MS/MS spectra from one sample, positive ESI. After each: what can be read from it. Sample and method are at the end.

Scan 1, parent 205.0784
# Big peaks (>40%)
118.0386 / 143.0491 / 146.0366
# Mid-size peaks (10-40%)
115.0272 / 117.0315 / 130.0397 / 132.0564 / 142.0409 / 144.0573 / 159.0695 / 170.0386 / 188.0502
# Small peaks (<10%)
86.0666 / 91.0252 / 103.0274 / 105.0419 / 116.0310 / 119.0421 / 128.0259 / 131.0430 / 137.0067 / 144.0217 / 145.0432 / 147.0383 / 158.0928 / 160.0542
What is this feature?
Losses from the precursor: NH3 to 188.0502. No confident formula. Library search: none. Observed at 39 s.

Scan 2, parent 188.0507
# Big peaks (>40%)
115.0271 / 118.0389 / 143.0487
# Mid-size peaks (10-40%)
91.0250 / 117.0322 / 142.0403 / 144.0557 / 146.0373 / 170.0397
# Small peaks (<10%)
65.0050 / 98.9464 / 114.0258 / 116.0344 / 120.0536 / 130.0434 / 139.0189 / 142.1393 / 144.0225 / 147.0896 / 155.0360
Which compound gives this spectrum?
Losses from the precursor: H2O to 170.0397. No confident formula. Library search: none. Observed at 41 s.

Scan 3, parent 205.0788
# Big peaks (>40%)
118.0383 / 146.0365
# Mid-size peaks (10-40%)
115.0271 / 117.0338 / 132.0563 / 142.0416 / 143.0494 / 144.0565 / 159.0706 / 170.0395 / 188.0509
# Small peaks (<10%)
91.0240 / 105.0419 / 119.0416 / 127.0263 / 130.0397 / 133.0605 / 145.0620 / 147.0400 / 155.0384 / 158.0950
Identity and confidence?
Losses from the precursor: NH3 to 188.0509. No confident formula. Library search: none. Observed at 46 s.

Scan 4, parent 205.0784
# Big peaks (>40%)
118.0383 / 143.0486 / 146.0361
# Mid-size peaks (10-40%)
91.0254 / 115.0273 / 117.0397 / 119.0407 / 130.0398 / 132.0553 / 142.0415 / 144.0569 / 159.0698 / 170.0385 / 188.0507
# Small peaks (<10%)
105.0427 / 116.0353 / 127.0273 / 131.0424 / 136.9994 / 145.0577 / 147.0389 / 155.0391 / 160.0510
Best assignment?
Losses from the precursor: NH3 to 188.0507. No confident formula. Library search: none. Observed at 48 s.

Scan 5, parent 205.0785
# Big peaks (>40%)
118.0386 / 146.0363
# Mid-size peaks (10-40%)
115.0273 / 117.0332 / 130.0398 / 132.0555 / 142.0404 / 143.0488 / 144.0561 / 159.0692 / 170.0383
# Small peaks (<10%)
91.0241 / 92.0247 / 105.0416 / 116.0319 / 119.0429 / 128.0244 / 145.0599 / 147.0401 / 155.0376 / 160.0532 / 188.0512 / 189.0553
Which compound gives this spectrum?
No confident formula. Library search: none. Observed at 49 s.

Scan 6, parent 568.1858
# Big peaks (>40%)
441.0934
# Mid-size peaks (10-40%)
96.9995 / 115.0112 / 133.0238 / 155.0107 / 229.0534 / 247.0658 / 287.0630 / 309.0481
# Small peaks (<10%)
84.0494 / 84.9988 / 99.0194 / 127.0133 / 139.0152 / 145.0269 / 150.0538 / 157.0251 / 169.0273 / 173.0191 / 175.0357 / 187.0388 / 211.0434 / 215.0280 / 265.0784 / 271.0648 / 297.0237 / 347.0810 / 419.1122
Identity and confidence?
No confident formula. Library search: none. Observed at 55 s.

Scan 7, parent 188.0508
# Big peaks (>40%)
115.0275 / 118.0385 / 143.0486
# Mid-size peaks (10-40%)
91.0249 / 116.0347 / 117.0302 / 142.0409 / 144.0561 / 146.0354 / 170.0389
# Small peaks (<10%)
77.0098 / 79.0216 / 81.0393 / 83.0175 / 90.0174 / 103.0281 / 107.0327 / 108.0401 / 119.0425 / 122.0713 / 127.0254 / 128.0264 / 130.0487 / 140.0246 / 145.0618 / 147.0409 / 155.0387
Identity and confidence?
Losses from the precursor: H2O to 170.0389. No confident formula. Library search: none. Observed at 61 s.

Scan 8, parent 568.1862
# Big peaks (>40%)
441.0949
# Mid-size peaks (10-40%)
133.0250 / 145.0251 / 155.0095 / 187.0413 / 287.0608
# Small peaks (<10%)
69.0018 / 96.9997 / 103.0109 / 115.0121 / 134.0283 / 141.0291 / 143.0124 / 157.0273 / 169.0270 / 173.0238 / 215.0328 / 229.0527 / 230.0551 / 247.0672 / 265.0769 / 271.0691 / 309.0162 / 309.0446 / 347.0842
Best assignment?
No confident formula. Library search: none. Observed at 61 s.

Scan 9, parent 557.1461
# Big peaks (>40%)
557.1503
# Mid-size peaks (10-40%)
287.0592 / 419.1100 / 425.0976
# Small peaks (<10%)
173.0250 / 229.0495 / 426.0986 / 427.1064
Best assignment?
Formula candidates: C26H30NaO10S+ 0.09. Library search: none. Observed at 114 s.

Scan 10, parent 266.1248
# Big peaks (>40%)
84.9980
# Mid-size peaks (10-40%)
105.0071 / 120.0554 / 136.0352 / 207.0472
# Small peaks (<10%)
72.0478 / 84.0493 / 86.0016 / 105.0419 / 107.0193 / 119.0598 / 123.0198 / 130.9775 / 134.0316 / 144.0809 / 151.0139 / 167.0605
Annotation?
By mass alone: 144.0809 C10H10N+, 120.0554 C6H6N3+, 119.0598 C7H7N2+. No confident formula. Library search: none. Observed at 128 s.

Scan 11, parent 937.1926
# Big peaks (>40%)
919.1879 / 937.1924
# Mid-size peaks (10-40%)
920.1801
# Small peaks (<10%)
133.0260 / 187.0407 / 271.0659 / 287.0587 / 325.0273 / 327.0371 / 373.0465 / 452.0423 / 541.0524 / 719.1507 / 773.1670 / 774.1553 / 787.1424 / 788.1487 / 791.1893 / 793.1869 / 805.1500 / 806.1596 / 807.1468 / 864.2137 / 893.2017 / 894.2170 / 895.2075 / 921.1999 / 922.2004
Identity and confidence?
Losses from the precursor: CO2 to 893.2017, C5H8O4 to 805.1500. No confident formula. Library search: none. Observed at 147 s.

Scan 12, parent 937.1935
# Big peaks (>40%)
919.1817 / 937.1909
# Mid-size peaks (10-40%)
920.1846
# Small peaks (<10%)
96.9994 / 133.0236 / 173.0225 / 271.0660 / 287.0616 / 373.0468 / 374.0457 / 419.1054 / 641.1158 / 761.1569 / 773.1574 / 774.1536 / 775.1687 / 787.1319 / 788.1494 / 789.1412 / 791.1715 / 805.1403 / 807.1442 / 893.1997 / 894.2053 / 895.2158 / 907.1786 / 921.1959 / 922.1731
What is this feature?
Losses from the precursor: H2O to 919.1817, CO2 to 893.1997. No confident formula. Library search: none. Observed at 151 s.

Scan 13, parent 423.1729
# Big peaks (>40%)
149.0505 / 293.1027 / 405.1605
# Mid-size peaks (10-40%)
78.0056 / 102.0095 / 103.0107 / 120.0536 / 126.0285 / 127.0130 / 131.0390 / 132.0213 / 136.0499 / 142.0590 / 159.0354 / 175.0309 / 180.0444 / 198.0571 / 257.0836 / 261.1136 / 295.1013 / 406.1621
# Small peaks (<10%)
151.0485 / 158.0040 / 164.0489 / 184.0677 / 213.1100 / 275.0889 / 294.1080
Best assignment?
Losses from the precursor: H2O to 405.1605. No confident formula. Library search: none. Observed at 155 s.

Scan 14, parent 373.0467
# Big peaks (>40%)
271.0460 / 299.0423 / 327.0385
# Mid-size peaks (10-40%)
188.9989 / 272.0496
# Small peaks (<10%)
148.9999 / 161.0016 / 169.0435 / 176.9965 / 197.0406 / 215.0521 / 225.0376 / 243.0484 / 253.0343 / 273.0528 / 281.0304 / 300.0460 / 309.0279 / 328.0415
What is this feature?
Formula candidates: C15H18ClN2O3S2+ 0.12. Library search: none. Observed at 156 s.

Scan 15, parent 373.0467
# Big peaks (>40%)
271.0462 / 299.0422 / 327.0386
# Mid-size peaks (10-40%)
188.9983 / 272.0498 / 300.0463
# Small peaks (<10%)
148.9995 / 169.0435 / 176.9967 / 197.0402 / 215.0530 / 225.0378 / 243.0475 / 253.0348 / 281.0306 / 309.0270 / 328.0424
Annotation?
Formula candidates: C15H18ClN2O3S2+ 0.15. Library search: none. Observed at 157 s.

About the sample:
Species: Phylloporus arenicola
Mass spectrometer: impact HD
Material: mushroom fruiting body tissue
Setting: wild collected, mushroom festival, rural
Extract: methanol
Study: Mount Pisgah Mushrooms 2019 Samples
